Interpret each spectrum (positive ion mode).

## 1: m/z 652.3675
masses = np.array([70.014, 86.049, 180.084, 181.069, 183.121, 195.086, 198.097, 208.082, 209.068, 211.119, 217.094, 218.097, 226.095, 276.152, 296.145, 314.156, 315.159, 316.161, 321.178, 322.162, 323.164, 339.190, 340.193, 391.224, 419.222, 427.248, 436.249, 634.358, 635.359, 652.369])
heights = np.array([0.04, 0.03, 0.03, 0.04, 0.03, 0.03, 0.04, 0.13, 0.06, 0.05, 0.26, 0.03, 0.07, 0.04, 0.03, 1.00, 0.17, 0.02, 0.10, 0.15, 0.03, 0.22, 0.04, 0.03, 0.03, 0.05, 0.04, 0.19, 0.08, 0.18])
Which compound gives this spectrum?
Precursor loses H2O to 634.358. Eluted at 2.6 min.

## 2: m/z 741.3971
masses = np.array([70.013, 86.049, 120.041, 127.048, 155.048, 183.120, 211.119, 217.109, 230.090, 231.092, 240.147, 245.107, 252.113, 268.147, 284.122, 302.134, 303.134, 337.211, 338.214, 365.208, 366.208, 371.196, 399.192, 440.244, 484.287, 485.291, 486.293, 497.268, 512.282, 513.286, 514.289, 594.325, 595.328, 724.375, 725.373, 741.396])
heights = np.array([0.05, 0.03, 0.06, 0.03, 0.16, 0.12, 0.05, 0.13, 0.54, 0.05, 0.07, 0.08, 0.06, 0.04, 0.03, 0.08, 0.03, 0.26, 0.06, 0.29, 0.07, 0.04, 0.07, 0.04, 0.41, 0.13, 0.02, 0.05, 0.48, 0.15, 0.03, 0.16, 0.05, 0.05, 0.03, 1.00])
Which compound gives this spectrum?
Tentative formulas, best first: C40H57N2O11+ (96% of fragment height). Eluted at 3.1 min.

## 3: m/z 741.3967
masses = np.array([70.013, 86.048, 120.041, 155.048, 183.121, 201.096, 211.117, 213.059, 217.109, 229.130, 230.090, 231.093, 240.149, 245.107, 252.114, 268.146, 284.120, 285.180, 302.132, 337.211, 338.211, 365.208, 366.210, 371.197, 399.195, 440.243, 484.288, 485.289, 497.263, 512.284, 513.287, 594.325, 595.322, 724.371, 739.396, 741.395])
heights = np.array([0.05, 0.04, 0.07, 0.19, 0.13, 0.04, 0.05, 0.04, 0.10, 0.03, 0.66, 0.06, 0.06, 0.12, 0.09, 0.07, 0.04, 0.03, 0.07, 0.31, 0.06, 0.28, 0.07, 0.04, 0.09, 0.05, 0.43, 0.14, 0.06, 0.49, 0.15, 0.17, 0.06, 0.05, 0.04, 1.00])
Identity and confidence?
Tentative formulas, best first: C32H61N4O13S+ (100% of fragment height). Eluted at 3.1 min.

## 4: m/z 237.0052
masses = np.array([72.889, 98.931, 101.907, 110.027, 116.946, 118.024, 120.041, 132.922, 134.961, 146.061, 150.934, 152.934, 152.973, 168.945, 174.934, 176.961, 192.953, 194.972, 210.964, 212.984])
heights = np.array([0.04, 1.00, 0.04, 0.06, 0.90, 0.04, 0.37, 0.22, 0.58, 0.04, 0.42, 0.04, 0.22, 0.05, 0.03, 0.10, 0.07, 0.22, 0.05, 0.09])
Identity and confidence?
Likely inorganic or metal-containing ion. Eluted at 1.9 min.

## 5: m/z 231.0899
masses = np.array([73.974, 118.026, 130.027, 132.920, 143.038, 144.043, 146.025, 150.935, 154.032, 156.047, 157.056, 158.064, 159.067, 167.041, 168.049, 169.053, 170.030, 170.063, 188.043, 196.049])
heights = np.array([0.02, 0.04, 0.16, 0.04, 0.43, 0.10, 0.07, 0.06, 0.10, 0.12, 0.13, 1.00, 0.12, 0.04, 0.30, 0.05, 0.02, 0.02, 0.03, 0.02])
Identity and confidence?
Tentative formulas, best first: C8H15N4O2S+ (61% of fragment height). Eluted at 1.9 min.

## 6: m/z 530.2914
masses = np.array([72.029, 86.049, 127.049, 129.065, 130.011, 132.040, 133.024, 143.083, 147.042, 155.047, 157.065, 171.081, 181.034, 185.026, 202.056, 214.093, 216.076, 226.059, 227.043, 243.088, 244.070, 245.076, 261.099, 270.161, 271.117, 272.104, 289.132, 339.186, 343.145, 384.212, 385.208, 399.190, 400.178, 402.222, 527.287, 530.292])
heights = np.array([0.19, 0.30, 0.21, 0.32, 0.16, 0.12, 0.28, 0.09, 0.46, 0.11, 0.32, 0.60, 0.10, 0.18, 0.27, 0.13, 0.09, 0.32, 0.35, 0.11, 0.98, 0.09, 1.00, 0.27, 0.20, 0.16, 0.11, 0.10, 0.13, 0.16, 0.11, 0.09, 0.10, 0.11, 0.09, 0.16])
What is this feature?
Unknown. Eluted at 1.9 min.

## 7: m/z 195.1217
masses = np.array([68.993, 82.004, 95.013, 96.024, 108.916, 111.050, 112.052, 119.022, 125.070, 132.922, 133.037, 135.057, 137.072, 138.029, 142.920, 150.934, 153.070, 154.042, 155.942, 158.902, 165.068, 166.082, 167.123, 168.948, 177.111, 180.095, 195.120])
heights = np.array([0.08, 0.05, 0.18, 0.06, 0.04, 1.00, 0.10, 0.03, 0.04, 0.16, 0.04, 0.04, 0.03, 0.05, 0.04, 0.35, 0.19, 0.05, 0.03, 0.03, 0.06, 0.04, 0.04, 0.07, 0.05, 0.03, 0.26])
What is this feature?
Unassigned. Eluted at 3.8 min.

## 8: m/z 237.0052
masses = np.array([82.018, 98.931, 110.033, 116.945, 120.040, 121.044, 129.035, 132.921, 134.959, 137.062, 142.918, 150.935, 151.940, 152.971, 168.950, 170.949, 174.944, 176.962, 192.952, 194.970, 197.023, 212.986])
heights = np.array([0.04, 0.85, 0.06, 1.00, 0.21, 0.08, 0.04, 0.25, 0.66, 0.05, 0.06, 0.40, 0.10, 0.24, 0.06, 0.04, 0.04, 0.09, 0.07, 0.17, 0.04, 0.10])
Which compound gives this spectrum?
Likely inorganic or metal-containing ion. Eluted at 1.9 min.

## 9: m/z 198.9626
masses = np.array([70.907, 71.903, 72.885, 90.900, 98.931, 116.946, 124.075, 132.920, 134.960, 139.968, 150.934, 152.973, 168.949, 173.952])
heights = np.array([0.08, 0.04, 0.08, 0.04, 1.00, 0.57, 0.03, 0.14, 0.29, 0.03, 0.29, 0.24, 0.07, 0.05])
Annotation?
Likely inorganic or metal-containing ion. Eluted at 4.3 min.

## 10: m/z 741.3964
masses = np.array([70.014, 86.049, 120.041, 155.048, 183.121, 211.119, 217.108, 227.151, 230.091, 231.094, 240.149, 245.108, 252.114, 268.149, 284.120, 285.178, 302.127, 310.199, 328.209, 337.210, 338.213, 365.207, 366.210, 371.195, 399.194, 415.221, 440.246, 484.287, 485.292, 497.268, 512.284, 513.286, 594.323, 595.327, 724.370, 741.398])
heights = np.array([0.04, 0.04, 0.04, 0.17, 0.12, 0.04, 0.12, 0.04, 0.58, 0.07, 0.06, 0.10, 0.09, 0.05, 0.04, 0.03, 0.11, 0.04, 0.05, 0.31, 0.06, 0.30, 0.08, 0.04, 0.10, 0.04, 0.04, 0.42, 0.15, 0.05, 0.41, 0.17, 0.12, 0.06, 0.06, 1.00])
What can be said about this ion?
Precursor loses NH3 to 724.370. Tentative formulas, best first: C32H61N4O13S+ (100% of fragment height). Eluted at 3.0 min.

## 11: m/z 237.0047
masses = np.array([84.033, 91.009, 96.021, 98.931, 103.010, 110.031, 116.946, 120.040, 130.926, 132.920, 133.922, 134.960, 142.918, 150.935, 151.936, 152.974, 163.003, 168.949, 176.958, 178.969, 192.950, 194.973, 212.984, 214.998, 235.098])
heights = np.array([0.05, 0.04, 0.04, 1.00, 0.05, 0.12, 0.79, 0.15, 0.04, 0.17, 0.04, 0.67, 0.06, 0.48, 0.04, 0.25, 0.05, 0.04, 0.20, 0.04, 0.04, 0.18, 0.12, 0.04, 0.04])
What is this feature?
Likely inorganic or metal-containing ion. Eluted at 2.0 min.

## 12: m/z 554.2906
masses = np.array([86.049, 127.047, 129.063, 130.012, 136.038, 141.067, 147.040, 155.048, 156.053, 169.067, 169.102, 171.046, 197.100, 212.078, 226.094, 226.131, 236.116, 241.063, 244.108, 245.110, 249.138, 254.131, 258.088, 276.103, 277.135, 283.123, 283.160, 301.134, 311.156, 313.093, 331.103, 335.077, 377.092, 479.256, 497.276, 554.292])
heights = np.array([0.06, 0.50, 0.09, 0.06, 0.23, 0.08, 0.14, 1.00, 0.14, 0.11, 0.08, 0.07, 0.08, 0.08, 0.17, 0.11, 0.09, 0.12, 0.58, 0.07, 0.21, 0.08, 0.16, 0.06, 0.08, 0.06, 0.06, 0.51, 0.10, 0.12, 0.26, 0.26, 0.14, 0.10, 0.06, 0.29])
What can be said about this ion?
Precursor loses C2H5NO2 to 479.256. Small ions: 169.102 C13H13+. Eluted at 2.2 min.

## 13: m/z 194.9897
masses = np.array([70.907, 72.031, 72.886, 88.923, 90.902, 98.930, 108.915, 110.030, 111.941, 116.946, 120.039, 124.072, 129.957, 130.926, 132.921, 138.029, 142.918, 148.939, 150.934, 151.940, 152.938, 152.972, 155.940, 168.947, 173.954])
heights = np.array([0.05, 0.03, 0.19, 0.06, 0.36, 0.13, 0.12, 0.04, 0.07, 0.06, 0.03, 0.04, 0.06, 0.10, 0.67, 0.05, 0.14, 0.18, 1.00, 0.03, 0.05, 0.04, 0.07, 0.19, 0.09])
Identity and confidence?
Likely inorganic or metal-containing ion. Eluted at 1.8 min.

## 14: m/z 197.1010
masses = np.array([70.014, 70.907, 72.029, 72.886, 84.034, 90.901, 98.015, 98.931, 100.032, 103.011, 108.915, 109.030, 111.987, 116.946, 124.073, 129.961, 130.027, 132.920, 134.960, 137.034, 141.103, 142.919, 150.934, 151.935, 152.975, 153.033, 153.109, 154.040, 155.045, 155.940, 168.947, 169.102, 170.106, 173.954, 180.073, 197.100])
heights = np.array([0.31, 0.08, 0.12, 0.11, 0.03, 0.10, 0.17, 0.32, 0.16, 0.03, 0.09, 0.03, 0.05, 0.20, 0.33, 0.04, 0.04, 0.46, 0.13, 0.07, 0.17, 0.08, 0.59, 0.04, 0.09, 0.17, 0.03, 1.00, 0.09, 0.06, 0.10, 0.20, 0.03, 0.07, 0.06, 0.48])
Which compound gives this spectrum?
No annotation. Eluted at 2.3 min.

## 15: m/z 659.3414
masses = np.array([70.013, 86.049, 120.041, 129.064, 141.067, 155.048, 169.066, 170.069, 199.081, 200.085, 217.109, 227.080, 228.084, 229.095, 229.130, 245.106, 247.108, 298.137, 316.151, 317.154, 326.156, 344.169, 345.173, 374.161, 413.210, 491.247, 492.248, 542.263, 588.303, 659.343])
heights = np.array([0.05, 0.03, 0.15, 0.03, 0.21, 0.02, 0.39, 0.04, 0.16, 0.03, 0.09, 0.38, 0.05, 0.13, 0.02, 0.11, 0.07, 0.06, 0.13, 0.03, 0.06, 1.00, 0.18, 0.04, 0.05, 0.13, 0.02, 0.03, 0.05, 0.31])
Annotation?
Tentative formulas, best first: C31H51N2O13+ (97% of fragment height). Eluted at 3.1 min.

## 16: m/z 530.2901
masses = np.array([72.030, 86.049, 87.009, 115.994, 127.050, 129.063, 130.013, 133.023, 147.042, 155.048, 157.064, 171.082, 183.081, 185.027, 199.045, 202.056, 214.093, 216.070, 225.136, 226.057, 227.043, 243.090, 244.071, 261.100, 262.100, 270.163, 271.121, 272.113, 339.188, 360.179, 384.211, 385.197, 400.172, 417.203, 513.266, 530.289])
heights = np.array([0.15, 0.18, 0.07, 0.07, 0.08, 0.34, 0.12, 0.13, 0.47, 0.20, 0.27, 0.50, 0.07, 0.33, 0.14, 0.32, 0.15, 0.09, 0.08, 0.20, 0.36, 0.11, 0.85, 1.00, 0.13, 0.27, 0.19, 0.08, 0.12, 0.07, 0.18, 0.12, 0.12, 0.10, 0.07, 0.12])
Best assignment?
Small ions: 87.009 C3H3O3+. Eluted at 2.0 min.

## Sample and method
Organism or sample type: Paenibacillus peoriae
MS platform: impact HD
Sample: setting: growth temperature 28 C; strain: DSM 8320; medium: DSMZ medium 830; extract: methanol
Title: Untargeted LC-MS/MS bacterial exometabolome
Keywords: Natural products
